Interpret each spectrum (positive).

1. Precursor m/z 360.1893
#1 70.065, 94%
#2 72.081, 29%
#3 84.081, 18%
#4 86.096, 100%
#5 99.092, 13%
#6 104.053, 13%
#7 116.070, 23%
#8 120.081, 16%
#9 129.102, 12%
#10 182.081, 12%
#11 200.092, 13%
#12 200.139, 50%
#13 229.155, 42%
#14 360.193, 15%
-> By mass alone: 120.081 C8H10N+, 116.070 C5H10NO2+, 99.092 C5H11N2+, 86.096 C5H12N+, 84.081 C5H10N+, 72.081 C4H10N+, 70.065 C4H8N+. It comes off at 126 s.

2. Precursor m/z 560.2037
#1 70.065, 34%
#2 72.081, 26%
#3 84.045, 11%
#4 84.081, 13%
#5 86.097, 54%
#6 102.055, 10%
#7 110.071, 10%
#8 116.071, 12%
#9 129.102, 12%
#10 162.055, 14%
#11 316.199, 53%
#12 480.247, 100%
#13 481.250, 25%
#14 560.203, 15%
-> Likely formula C25H35N3O8S ([M+Na]+, ion C25H35N3NaO8S+). Another ion of the same compound would help confirm this. Confidence 0.89. It comes off at 127 s.
Fragment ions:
  70.065 C4H8N+
  72.081 C4H10N+
  84.045 C4H6NO+
  84.081 C5H10N+
  86.097 C5H12N+
  102.055 C4H8NO2+
  110.071 C5H8N3+
  116.071 C5H10NO2+
  129.102 C6H13N2O+
  162.055 C9H8NO2+
  316.199 C16H27N3NaO2+
  480.247 C25H35N3NaO5+ loss of SO3
  560.203 precursor

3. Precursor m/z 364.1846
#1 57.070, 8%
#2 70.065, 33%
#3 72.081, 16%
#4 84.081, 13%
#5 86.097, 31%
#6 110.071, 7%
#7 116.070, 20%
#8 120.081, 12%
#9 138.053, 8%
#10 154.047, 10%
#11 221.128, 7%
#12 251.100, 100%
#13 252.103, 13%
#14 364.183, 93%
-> Tentative composition C16H27N3NaO5+. Confidence 0.59. It comes off at 127 s.
Fragment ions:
  57.070 C4H9+
  70.065 C4H8N+
  72.081 C4H10N+
  84.081 C5H10N+
  86.097 C5H12N+
  110.071 C5H8N3+
  116.070 C5H10NO2+
  120.081 C8H10N+
  138.053 C5H9NNaO2+
  154.047 C5H9NNaO3+
  221.128 C12H17N2O2+
  251.100 C10H16N2NaO4+
  364.183 precursor

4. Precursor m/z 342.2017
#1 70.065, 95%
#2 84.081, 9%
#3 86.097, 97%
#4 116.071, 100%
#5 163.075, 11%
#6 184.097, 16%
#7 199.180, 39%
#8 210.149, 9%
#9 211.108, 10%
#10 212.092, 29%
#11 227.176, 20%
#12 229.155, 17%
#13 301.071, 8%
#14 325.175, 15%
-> Likely formula C16H27N3O5 ([M+H]+, ion C16H28N3O5+). A better scan would help confirm this. Confidence 0.90. It comes off at 127 s.
Fragment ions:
  70.065 C4H8N+
  84.081 C5H10N+
  86.097 C5H12N+
  116.071 C5H10NO2+
  163.075 C10H11O2+
  184.097 C9H14NO3+
  199.180 C11H23N2O+
  210.149 C12H20NO2+
  211.108 C10H15N2O3+
  212.092 C10H14NO4+
  227.176 C12H23N2O2+
  229.155 C11H21N2O3+
  325.175 C16H25N2O5+ loss of NH3

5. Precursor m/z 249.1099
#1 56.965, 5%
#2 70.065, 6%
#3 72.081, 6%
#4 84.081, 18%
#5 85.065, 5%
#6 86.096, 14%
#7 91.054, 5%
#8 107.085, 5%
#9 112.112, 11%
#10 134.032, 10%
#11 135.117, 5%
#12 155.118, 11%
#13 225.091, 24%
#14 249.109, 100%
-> By mass alone: 135.117 C10H15+, 112.112 C7H14N+, 107.085 C8H11+, 91.054 C7H7+, 86.096 C5H12N+, 84.081 C5H10N+, 72.081 C4H10N+, 70.065 C4H8N+. It comes off at 129 s.

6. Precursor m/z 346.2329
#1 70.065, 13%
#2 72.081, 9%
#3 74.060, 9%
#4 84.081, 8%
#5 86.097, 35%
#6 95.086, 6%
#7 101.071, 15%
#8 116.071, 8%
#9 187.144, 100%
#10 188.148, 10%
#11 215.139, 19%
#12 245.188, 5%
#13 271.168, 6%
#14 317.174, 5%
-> Likely formula C16H31N3O5 ([M+H]+, ion C16H32N3O5+). A better scan would help confirm this. Confidence 0.75. It comes off at 129 s.
Fragment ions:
  70.065 C4H8N+
  72.081 C4H10N+
  74.060 C3H8NO+
  84.081 C5H10N+
  86.097 C5H12N+
  95.086 C7H11+
  101.071 C4H9N2O+
  116.071 C5H10NO2+
  187.144 C9H19N2O2+
  215.139 C10H19N2O3+

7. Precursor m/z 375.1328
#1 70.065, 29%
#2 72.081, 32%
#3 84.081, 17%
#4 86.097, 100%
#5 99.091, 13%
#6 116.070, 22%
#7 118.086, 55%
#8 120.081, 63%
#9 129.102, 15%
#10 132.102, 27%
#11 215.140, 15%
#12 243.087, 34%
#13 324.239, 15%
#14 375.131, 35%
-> Tentative composition C17H19N4O6+. Confidence 0.68. It comes off at 129 s.
Fragment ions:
  70.065 C4H8N+
  72.081 C4H10N+
  84.081 C5H10N+
  86.097 C5H12N+
  99.091 C5H11N2+
  116.070 C5H10NO2+
  118.086 C5H12NO2+
  120.081 C8H10N+
  129.102 C6H13N2O+
  243.087 C12H11N4O2+
  375.131 precursor
Structure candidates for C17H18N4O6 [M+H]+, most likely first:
  0.41 Vitamin B2 aldehyde, Cc1cc2nc3c(=O)[nH]c(=O)nc-3n(CC(O)C(O)C(O)C=O)c2cc1C
  0.11 Cc1cc2nc3c(=O)[nH]c(=O)nc-3n(CC3OC(O)C(O)C3O)c2cc1C
  0.06 Cc1cc2nc3c(=O)[nH]c(=O)nc-3n(C3OCC(O)C(O)C3O)c2cc1C
  0.42 something else

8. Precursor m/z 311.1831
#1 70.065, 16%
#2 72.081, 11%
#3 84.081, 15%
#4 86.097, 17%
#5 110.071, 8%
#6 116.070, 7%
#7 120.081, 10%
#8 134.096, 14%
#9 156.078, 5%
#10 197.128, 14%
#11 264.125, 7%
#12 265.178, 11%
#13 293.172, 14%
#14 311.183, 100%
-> Losses from the precursor: H2O to 293.172, CH2O2 to 265.178. By mass alone: 134.096 C9H12N+, 120.081 C8H10N+, 116.070 C5H10NO2+, 86.097 C5H12N+, 84.081 C5H10N+, 72.081 C4H10N+, 70.065 C4H8N+. It comes off at 130 s.

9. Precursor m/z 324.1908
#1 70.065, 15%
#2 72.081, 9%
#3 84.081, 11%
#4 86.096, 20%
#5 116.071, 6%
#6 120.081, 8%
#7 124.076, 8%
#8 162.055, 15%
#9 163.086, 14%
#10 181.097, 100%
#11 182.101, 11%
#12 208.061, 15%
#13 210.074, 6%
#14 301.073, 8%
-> Tentative composition C14H27N3NaO4+. A better scan would help confirm this. Confidence 0.60. It comes off at 130 s.
Fragment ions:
  70.065 C4H8N+
  72.081 C4H10N+
  84.081 C5H10N+
  86.096 C5H12N+
  116.071 C5H10NO2+
  120.081 C8H10N+
  124.076 C7H10NO+
  162.055 C9H8NO2+
  163.086 C9H11N2O+
  181.097 C9H13N2O2+
  210.074 C8H13NNaO4+

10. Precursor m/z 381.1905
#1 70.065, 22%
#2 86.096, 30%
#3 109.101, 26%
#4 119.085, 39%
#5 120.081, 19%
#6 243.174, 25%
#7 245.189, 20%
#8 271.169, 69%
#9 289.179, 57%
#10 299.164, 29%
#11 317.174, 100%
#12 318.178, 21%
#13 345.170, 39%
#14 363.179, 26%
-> Losses from the precursor: H2O to 363.179, 2 H2O to 345.170, CH2O2 + H2O to 317.174. By mass alone: 120.081 C8H10N+, 119.085 C9H11+, 109.101 C8H13+, 86.096 C5H12N+, 70.065 C4H8N+. Ranked ion formulas (unconfirmed): C21H25N4O3+, score 0.16. It comes off at 130 s.

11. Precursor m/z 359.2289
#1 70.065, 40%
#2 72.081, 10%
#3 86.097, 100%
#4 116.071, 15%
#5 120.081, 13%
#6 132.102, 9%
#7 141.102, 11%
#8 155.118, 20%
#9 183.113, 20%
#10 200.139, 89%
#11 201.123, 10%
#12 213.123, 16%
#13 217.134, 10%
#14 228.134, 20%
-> Tentatively Asn-Leu-Ile, CCC(C)C(NC(=O)C(CC(C)C)NC(=O)C(N)CC(N)=O)C(=O)O or a related isomer (C16H30N4O5, [M+H]+). Confidence 0.52. It comes off at 131 s.
Fragment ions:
  70.065 C4H8N+
  72.081 C4H10N+
  86.097 C5H12N+
  116.071 C5H10NO2+
  120.081 C8H10N+
  132.102 C6H14NO2+
  141.102 C7H13N2O+
  155.118 C8H15N2O+
  183.113 C9H15N2O2+
  200.139 C9H18N3O2+
  201.123 C9H17N2O3+
  213.123 C10H17N2O3+
  217.134 C13H17N2O+
  228.134 C10H18N3O3+

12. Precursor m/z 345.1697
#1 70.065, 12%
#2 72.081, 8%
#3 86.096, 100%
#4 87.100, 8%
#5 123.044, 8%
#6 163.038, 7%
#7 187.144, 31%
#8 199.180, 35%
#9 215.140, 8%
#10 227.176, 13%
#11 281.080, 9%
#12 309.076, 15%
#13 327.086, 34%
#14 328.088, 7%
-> By mass alone: 86.096 C5H12N+, 72.081 C4H10N+, 70.065 C4H8N+. It comes off at 131 s.

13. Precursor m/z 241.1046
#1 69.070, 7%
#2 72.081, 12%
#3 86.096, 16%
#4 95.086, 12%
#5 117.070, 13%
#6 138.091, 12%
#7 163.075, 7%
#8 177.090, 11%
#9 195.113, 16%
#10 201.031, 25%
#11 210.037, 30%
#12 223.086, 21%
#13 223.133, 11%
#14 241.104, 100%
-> By mass alone: 117.070 C9H9+, 95.086 C7H11+, 86.096 C5H12N+, 72.081 C4H10N+, 69.070 C5H9+. It comes off at 131 s.

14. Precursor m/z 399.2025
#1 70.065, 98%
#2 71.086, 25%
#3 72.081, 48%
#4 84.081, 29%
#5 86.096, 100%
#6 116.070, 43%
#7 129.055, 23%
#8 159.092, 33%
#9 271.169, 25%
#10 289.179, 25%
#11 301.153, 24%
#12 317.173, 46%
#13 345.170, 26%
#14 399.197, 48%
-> Losses from the precursor: 3 H2O to 345.170. Ranked ion formulas (unconfirmed): C21H27N4O4+, score 0.58. The first would be C21H26N4O4 as [M+H]+. If C21H27N4O4+: fragment formulas: 345.170 C21H21N4O+, 301.153 C17H21N2O3+, 289.179 C18H25O3+, 271.169 C18H23O2+, 159.092 C10H11N2+, 129.055 C6H9O3+, 116.070 C5H10NO2+, 86.096 C5H12N+, 84.081 C5H10N+, 72.081 C4H10N+, 71.086 C5H11+, 70.065 C4H8N+. It comes off at 132 s.

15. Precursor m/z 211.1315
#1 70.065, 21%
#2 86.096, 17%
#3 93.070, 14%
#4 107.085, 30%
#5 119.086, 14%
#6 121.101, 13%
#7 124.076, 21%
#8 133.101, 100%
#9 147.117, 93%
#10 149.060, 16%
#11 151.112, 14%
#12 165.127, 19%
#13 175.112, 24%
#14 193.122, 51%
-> Losses from the precursor: H2O to 193.122, C2H4O2 to 151.112, CH2O2 + H2O to 147.117. By mass alone: 147.117 C11H15+, 133.101 C10H13+, 121.101 C9H13+, 119.086 C9H11+, 107.085 C8H11+, 93.070 C7H9+, 86.096 C5H12N+. It comes off at 132 s.

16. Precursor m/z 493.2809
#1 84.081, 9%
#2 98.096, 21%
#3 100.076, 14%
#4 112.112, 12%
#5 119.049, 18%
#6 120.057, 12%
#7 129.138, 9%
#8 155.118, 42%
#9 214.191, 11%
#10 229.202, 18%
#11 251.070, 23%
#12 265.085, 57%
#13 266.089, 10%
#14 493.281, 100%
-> Tentatively O=C1C2c3cc(ccc3OC2c2ccc(O)cc2)C2CC(O)=NCCCN1CCCCNCCCN2 or a related isomer (C28H36N4O4, [M+H]+). Class: 2-arylbenzofuran flavonoids. Confidence 0.52. It comes off at 132 s.
Fragment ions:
  84.081 C5H10N+
  98.096 C6H12N+
  100.076 C5H10NO+
  112.112 C7H14N+
  119.049 C8H7O+
  120.057 C8H8O+•
  129.138 C7H17N2+
  155.118 C8H15N2O+
  214.191 C11H24N3O+
  229.202 C11H25N4O+
  251.070 C16H11O3+
  265.085 C17H13O3+
  493.281 precursor
Structure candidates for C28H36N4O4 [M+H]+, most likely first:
  0.35 O=C1C2c3cc(ccc3OC2c2ccc(O)cc2)C2CC(O)=NCCCN1CCCCNCCCN2
  0.12 O=C1CC2NCCCNCCCCN(CCCN1)C(=O)C=Cc1ccc(O)c(c1)Oc1ccc2cc1
  0.11 O=C1CC2NCCCNCCCCN(CCCN1)C(=O)C1c3c(cccc32)OC1c1ccc(O)cc1
  0.06 O=C1CC2NCCCCNCCCN(CCCN1)C(=O)C1c3cc2ccc3OC1c1ccc(O)cc1
  0.36 something else

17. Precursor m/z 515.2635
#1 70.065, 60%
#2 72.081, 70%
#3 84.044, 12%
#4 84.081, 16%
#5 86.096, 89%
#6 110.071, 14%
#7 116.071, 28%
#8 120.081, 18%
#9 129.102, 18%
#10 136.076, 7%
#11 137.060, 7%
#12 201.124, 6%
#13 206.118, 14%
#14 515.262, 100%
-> Likely formula C28H36N4O4 ([M+Na]+, ion C28H36N4NaO4+). Another ion of the same compound would help confirm this. Confidence 0.77. It comes off at 133 s.
Fragment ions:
  70.065 C4H8N+
  72.081 C4H10N+
  84.044 C4H6NO+
  84.081 C5H10N+
  86.096 C5H12N+
  110.071 C5H8N3+
  116.071 C5H10NO2+
  120.081 C8H10N+
  129.102 C6H13N2O+
  136.076 C8H10NO+
  137.060 C8H9O2+
  206.118 C12H16NO2+
  515.262 precursor

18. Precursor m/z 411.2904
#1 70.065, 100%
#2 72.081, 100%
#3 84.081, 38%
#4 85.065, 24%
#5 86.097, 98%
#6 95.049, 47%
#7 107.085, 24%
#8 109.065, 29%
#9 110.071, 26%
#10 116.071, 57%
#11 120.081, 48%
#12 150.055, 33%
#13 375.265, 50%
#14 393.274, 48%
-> By mass alone: 120.081 C8H10N+, 116.071 C5H10NO2+, 107.085 C8H11+, 86.097 C5H12N+, 84.081 C5H10N+, 72.081 C4H10N+, 70.065 C4H8N+. It comes off at 133 s.

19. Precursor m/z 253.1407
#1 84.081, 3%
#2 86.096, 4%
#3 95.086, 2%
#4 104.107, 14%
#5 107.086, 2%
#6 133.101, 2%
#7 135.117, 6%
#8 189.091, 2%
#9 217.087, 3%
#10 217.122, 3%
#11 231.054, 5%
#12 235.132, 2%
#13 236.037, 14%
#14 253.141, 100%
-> By mass alone: 104.107 C5H14NO+, 95.086 C7H11+, 86.096 C5H12N+, 84.081 C5H10N+. It comes off at 134 s.

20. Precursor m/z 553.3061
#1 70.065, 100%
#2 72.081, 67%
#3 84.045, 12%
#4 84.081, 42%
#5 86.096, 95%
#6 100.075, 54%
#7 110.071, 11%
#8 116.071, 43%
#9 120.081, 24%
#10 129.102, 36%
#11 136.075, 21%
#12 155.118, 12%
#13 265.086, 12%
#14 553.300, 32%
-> By mass alone: 120.081 C8H10N+, 116.071 C5H10NO2+, 86.096 C5H12N+, 84.081 C5H10N+, 84.045 C4H6NO+, 72.081 C4H10N+, 70.065 C4H8N+. It comes off at 135 s.

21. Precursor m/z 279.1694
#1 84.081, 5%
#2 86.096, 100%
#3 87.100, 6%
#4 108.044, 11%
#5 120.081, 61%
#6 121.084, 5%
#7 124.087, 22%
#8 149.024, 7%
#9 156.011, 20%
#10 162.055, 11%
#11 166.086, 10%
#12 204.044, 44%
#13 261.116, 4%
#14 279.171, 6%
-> Tentatively H-Ile-Phe, CCC(C)C(N)C(=O)NC(Cc1ccccc1)C(=O)O or a related isomer (C15H22N2O3, [M+H]+). Confidence 0.55. It comes off at 135 s.
Fragment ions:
  84.081 C5H10N+
  86.096 C5H12N+
  108.044 C6H6NO+
  120.081 C8H10N+
  149.024 C8H5O3+
  162.055 C9H8NO2+
  166.086 C9H12NO2+
  279.171 precursor
Structure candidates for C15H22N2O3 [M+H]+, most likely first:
  0.26 H-Ile-Phe, CCC(C)C(N)C(=O)NC(Cc1ccccc1)C(=O)O
  0.07 H-Leu-Phe-OH, CC(C)CC(N)C(=O)NC(Cc1ccccc1)C(=O)O
  0.67 something else

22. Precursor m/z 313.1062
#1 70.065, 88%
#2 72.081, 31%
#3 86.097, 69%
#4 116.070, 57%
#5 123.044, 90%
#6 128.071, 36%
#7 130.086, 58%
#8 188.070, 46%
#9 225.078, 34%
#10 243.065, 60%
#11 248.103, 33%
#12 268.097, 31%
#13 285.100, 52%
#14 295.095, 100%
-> Losses from the precursor: H2O to 295.095. By mass alone: 116.070 C5H10NO2+, 86.097 C5H12N+, 72.081 C4H10N+, 70.065 C4H8N+. Ranked ion formulas (unconfirmed): C13H18ClN4O3+, score 0.19. It comes off at 136 s.

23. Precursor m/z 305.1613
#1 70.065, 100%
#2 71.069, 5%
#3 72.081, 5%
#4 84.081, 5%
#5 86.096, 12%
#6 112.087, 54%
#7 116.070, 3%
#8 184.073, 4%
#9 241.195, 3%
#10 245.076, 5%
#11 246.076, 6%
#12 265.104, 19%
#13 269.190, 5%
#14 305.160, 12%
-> By mass alone: 86.096 C5H12N+, 72.081 C4H10N+, 70.065 C4H8N+. Ranked ion formulas (unconfirmed): C15H21N4O3+, score 0.21. It comes off at 136 s.

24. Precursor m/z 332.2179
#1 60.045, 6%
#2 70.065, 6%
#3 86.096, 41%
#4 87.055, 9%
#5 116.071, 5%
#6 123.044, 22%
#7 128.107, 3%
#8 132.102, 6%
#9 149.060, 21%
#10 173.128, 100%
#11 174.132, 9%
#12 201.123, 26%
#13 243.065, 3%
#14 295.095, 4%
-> Tentatively Ser-Ile-Leu, CCC(C)C(NC(=O)C(N)CO)C(=O)NC(CC(C)C)C(=O)O or a related isomer (C15H29N3O5, [M+H]+). Confidence 0.51. It comes off at 136 s.
Fragment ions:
  60.045 C2H6NO+
  70.065 C4H8N+
  86.096 C5H12N+
  87.055 C3H7N2O+
  116.071 C5H10NO2+
  123.044 C7H7O2+
  132.102 C6H14NO2+
  149.060 C9H9O2+
  173.128 C8H17N2O2+
  201.123 C9H17N2O3+
Structure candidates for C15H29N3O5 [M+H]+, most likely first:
  0.16 Ser-Ile-Ile, CCC(C)C(NC(=O)C(NC(=O)C(N)CO)C(C)CC)C(=O)O
  0.10 Ser-Ile-Leu, CCC(C)C(NC(=O)C(N)CO)C(=O)NC(CC(C)C)C(=O)O
  0.04 Ser-Leu-Leu, CC(C)CC(NC(=O)C(CC(C)C)NC(=O)C(N)CO)C(=O)O
  0.04 Ser-Leu-Ile, CCC(C)C(NC(=O)C(CC(C)C)NC(=O)C(N)CO)C(=O)O
  0.66 something else

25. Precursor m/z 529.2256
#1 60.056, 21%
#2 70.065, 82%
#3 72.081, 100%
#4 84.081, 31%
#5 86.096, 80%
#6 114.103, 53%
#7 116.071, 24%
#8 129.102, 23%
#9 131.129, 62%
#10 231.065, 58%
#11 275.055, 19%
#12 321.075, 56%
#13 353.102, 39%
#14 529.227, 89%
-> Tentative composition C21H33N6O10+. The call may need more than this one scan. Confidence 0.65. It comes off at 137 s.
Fragment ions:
  70.065 C4H8N+
  72.081 C4H10N+
  84.081 C5H10N+
  86.096 C5H12N+
  114.103 C5H12N3+
  116.071 C5H10NO2+
  129.102 C6H13N2O+
  131.129 C5H15N4+
  529.227 precursor
Structure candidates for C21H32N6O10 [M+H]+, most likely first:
  0.12 CC(=O)NC(C)C(=O)NC(CC(=O)O)C(=O)N1CCCC1C(=O)NCC(=O)NC(CCC(N)=O)C(=O)O (in silico)
  0.88 something else

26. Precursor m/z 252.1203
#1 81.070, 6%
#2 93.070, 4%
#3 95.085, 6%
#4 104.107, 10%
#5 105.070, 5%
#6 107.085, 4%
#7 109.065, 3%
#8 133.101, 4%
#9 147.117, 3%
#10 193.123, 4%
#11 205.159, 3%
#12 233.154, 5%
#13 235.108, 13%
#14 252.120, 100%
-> Likely formula C11H19NO4 ([M+Na]+, ion C11H19NNaO4+). Another ion of the same compound would help confirm this. Confidence 0.80. It comes off at 138 s.
Fragment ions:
  81.070 C6H9+
  93.070 C7H9+
  95.085 C7H11+
  104.107 C5H14NO+
  105.070 C8H9+
  107.085 C8H11+
  109.065 C7H9O+
  133.101 C10H13+
  252.120 precursor

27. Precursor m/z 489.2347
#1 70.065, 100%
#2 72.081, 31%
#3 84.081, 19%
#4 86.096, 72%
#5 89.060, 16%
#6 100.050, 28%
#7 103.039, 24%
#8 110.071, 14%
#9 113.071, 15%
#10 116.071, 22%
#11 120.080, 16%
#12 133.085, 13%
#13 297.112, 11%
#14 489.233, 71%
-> By mass alone: 120.080 C8H10N+, 116.071 C5H10NO2+, 113.071 C5H9N2O+, 103.039 C4H7O3+, 89.060 C4H9O2+, 86.096 C5H12N+, 84.081 C5H10N+, 72.081 C4H10N+, 70.065 C4H8N+. Ranked ion formulas (unconfirmed): C24H33N4O7+, score 0.16. It comes off at 138 s.

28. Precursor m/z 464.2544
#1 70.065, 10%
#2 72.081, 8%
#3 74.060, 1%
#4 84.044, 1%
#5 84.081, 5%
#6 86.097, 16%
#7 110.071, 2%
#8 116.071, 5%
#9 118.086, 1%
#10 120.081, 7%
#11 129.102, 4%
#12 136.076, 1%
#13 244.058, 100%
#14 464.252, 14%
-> Tentative composition C25H35N3NaO4+. Another ion of the same compound would help confirm this. Confidence 0.63. It comes off at 139 s.
Fragment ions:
  70.065 C4H8N+
  72.081 C4H10N+
  84.081 C5H10N+
  86.097 C5H12N+
  116.071 C5H10NO2+
  120.081 C8H10N+
  244.058 C11H11NNaO4+
  464.252 precursor

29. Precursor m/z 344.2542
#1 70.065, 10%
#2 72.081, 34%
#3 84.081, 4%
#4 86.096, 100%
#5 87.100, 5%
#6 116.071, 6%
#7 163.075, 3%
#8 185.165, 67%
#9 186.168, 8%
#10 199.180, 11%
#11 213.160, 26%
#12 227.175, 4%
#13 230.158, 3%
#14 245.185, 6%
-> Tentatively Val-Leu-Ile, CCC(C)C(NC(=O)C(CC(C)C)NC(=O)C(N)C(C)C)C(=O)O or a related isomer (C17H33N3O4, [M+H]+). Confidence 0.52. It comes off at 139 s.
Fragment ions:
  70.065 C4H8N+
  72.081 C4H10N+
  86.096 C5H12N+
  116.071 C5H10NO2+
  185.165 C10H21N2O+
  199.180 C11H23N2O+
  213.160 C11H21N2O2+
  227.175 C12H23N2O2+
  245.185 C12H25N2O3+ loss of C5H9NO
Structure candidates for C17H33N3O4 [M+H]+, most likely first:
  0.06 Val-Ile-Ile, CCC(C)C(NC(=O)C(NC(=O)C(N)C(C)C)C(C)CC)C(=O)O
  0.04 Val-Ile-Leu, CCC(C)C(NC(=O)C(N)C(C)C)C(=O)NC(CC(C)C)C(=O)O
  0.03 Val-Leu-Ile, CCC(C)C(NC(=O)C(CC(C)C)NC(=O)C(N)C(C)C)C(=O)O
  0.87 something else

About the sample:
Species: Mus musculus
Acquired on: Q Exactive
Preparation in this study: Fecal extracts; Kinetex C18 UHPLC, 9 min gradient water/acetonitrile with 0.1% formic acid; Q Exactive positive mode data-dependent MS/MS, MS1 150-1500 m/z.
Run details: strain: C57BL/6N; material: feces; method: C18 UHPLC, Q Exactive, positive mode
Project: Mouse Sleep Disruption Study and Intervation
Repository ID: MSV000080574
